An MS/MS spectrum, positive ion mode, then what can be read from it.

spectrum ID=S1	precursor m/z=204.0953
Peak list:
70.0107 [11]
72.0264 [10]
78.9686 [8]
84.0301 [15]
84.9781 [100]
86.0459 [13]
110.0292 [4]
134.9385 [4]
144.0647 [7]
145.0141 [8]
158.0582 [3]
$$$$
Small ions: 144.0647 C6H10NO3+. RT 0.3 min.

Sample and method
MS platform: impact HD
Study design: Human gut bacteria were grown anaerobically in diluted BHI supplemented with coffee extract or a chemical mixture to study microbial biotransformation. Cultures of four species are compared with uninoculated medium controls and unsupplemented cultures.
Treatment: coffee extract
Medium: diluted BHI
Extract: 50% methanol-water
Setting: anaerobic
Time: 48 h
Run type: medium control
Dataset: Human Gut Bacteria Pilot Biotransformation
